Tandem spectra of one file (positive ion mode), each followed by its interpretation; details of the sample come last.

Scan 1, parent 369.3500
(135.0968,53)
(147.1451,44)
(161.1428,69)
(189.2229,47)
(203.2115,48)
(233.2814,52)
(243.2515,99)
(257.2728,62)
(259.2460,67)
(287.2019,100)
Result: Composition C27H45+; not identified further. A better scan would help confirm this. Some main peaks are unassigned, so the spectrum may be mixed. It comes off at 0.3 min.

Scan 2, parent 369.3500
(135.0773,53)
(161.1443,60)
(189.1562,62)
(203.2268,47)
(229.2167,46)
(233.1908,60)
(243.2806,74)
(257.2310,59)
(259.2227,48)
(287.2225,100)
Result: Ion formula probably C27H45+. A better scan would help confirm this. Some main peaks are unassigned, so the spectrum may be mixed. It comes off at 1.2 min.

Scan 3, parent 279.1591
(95.0855,4) <C7H11+>
(149.0234,100) <C8H5O3+>
(156.9485,9)
(158.9032,4)
(196.9310,7)
(202.8812,4)
(218.9356,4)
(220.9712,19)
(252.9311,7)
(262.1797,7)
Result: C16H23O4+; most likely C16H22O4 as [M+H]+. No structure assigned. Class: Benzene and substituted derivatives. Estimated probability 0.95. It comes off at 1.1 min.
Possible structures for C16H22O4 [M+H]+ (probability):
  Dibutyl phthalate, CCCCOC(=O)c1ccccc1C(=O)OCCCC: 30%
  Diisobutyl phthalate, CC(C)COC(=O)c1ccccc1C(=O)OCC(C)C: 11%
  MEHP, CCCCC(CC)COC(=O)c1ccccc1C(=O)O: 8%
  Octyl hydrogen phthalate, CCCCCCCCOC(=O)c1ccccc1C(=O)O: 5%
  none of these: 46%

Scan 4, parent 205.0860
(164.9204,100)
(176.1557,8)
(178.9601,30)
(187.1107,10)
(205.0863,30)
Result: Likely inorganic or metal-containing ion. A better scan would help confirm this. Estimated probability 0.78. It comes off at 1.8 min.

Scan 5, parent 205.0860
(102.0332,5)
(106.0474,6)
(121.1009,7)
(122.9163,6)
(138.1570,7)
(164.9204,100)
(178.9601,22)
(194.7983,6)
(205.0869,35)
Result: Likely inorganic or metal-containing ion. A better scan would help confirm this. Estimated probability 0.78. It comes off at 1.4 min.

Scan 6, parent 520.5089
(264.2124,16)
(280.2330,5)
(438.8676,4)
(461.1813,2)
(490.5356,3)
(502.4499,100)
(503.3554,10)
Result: Composition C34H66NO2+; not identified further. A better scan would help confirm this. Some main peaks are unassigned, so the spectrum may be mixed. It comes off at 1.5 min.

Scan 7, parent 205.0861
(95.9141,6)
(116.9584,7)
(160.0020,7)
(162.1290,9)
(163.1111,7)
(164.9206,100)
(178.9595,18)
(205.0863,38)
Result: Likely inorganic or metal-containing ion. A better scan would help confirm this. Estimated probability 0.78. It comes off at 0.3 min.

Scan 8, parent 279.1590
(149.0232,100) <C8H5O3+>
(158.9116,8)
(180.8947,9)
(194.2152,2)
(198.8961,69)
(209.2163,3)
(212.0378,2)
(219.9877,2)
(262.1772,5)
(272.2932,3)
Result: C16H23O4+; most likely C16H22O4 as [M+H]+. No structure assigned. Estimated probability 0.71. It comes off at 2.2 min.

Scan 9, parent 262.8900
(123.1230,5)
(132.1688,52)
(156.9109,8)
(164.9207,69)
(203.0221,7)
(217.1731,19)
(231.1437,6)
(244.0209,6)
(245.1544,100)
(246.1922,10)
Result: Likely inorganic or metal-containing ion. A better scan would help confirm this. Estimated probability 0.78. It comes off at 2.3 min.

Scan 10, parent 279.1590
(99.9012,4)
(147.1164,4) <C11H15+>
(149.0234,100) <C8H5O3+>
(149.1329,5) <C11H17+>
(156.9481,6)
(158.9032,6)
(196.9281,4)
(220.9704,16)
(252.9341,3)
(262.1810,6)
Result: C16H23O4+; most likely C16H22O4 as [M+H]+. No structure assigned. Class: Benzene and substituted derivatives. Estimated probability 0.94. It comes off at 1.5 min.
Possible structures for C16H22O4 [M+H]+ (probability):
  Dibutyl phthalate, CCCCOC(=O)c1ccccc1C(=O)OCCCC: 30%
  Diisobutyl phthalate, CC(C)COC(=O)c1ccccc1C(=O)OCC(C)C: 11%
  MEHP, CCCCC(CC)COC(=O)c1ccccc1C(=O)O: 8%
  Octyl hydrogen phthalate, CCCCCCCCOC(=O)c1ccccc1C(=O)O: 5%
  none of these: 46%

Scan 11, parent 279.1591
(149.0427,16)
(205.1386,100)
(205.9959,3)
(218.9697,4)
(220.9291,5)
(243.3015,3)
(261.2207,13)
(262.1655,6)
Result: Composition C16H23O4+; not identified further. A better scan would help confirm this. Some main peaks are unassigned, so the spectrum may be mixed. It comes off at 0.0 min.

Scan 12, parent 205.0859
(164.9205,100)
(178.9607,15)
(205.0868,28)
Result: Likely inorganic or metal-containing ion. Estimated probability 0.80. It comes off at 0.8 min.

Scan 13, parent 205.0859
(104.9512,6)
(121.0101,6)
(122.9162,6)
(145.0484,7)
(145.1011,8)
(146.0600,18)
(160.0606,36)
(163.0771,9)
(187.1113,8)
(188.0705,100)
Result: Ion formula probably C12H13O3+. A better scan would help confirm this. It comes off at 2.3 min.

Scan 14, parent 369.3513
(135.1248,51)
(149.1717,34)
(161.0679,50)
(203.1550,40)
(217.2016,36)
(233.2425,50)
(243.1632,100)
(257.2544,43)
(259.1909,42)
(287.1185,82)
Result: Composition C27H45+; not identified further. A better scan would help confirm this. Some main peaks are unassigned, so the spectrum may be mixed. It comes off at 0.7 min.

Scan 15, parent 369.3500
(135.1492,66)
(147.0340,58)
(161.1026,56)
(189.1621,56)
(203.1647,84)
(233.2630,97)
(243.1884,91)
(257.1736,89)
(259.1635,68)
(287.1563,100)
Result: Ion formula probably C27H45+. A better scan would help confirm this. Some main peaks are unassigned, so the spectrum may be mixed. It comes off at 1.8 min.

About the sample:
Organism or sample type: Homo sapiens
Instrument: LTQ Velos ETD
Method: LC-MS/MS lipidomics, positive mode
Material: blood plasma
Clinical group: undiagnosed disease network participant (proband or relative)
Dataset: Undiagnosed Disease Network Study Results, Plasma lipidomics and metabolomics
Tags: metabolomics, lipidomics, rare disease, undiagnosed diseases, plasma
